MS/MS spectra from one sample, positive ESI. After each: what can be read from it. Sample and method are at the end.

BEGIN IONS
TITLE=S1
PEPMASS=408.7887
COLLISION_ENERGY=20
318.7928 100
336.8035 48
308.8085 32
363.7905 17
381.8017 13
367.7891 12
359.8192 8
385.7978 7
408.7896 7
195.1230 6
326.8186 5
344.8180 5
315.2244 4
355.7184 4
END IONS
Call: Likely inorganic or metal-containing ion.

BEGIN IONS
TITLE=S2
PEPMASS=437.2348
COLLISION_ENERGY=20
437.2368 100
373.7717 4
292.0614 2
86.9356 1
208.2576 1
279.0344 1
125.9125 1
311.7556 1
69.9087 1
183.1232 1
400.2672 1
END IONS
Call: The ion is C18H38NaO10+. This ion alone may not settle the call.

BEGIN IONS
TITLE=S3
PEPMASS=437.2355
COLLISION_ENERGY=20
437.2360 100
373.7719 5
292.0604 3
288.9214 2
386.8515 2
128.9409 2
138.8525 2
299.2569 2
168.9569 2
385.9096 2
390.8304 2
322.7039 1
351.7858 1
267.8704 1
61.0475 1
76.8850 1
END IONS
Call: The ion is C18H38NaO10+. This ion alone may not settle the call.

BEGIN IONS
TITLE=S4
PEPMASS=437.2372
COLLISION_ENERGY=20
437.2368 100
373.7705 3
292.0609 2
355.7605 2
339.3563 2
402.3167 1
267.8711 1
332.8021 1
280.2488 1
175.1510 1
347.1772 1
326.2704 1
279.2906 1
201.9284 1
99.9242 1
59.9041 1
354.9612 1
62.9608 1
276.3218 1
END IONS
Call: The ion is C18H38NaO10+. This ion alone may not settle the call.

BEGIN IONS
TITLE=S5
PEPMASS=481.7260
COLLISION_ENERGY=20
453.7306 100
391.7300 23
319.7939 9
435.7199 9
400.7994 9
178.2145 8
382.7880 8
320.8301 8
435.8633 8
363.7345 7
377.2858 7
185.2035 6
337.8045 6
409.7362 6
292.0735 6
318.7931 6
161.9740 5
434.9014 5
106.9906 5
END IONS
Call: Likely inorganic or metal-containing ion.

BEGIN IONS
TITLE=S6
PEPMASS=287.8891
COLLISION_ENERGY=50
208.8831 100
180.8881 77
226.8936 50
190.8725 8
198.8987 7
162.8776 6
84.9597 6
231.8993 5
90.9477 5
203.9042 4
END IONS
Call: Likely inorganic or metal-containing ion.

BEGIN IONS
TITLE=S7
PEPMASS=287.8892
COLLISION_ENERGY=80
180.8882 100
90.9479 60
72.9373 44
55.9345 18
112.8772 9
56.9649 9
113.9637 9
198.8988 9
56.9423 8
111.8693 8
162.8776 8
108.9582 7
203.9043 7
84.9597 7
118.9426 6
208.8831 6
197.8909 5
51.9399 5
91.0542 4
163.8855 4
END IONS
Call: Likely inorganic or metal-containing ion.

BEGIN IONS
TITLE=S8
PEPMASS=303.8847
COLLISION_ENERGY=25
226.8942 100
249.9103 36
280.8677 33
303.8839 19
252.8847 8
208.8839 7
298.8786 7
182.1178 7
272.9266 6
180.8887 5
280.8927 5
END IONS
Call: Likely inorganic or metal-containing ion.

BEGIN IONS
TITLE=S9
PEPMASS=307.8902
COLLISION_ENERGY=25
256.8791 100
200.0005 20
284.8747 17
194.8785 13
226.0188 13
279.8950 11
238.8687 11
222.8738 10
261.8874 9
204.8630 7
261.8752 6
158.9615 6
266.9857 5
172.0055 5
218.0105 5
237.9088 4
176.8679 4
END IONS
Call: Likely inorganic or metal-containing ion.

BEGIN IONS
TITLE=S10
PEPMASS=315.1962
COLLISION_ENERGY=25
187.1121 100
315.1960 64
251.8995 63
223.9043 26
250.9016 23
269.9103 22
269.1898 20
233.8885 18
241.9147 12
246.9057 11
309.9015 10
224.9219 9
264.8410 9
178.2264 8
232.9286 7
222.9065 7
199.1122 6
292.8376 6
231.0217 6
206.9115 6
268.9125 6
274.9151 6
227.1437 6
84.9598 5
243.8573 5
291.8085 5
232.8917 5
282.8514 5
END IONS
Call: [M+H]+ of C20H26O3; a weak lead is CC(C)c1ccc2c(c1)C(=O)CC1C(C)(C(=O)O)CCCC21C or something close to it.

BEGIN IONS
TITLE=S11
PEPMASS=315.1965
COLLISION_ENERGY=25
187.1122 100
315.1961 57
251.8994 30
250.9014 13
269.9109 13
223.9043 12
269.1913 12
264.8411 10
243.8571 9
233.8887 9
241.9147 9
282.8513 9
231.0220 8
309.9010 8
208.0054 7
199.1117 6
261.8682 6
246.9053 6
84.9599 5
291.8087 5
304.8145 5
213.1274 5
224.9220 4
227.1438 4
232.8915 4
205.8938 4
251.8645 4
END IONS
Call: Likely CC(C)c1ccc2c(c1)C(=O)CC1C(C)(C(=O)O)CCCC21C or a close isomer (C20H26O3, [M+H]+). Likely class: Prenol lipids.
Annotated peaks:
  187.1122 C13H15O+
  199.1117 C14H15O+
  213.1274 C15H17O+
  227.1438 C16H19O+ loss of C4H8O2
  269.1913 C19H25O+ loss of CH2O2
  315.1961 C20H27O3+ precursor
Ranked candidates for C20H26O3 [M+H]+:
  CC(C)c1ccc2c(c1)C(=O)CC1C(C)(C(=O)O)CCCC21C 0.13
  CC(C)c1ccc2c(c1)C(=O)CC1C(C)(OC=O)CCCC21C 0.04
  C=CCOc1ccc2c(c1)C1(C)CCCC(C)(C(=O)O)C1CC2 0.03
  none of these 0.80

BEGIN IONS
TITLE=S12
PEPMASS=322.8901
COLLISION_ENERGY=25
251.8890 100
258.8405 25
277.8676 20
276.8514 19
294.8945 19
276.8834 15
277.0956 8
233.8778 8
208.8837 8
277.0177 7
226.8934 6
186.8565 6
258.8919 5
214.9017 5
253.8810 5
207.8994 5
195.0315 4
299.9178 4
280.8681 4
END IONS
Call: Likely inorganic or metal-containing ion.

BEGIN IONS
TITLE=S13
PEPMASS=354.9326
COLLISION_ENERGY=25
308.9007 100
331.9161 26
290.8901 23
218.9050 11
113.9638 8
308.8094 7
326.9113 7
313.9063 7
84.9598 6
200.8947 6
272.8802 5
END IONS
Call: Likely inorganic or metal-containing ion.

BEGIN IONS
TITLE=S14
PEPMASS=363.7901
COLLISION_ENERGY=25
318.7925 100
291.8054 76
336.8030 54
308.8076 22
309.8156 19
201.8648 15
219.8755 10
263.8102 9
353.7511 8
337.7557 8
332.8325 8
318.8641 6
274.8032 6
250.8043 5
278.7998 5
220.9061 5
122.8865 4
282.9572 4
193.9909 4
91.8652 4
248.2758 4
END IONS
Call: Likely inorganic or metal-containing ion.

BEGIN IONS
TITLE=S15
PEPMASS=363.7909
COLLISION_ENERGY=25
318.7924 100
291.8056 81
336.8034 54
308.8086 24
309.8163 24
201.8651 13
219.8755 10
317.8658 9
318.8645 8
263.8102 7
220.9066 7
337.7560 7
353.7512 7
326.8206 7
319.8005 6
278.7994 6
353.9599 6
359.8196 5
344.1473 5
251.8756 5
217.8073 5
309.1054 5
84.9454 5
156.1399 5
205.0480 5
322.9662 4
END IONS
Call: Likely inorganic or metal-containing ion.

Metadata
Species named by the depositors: Homo sapiens
Data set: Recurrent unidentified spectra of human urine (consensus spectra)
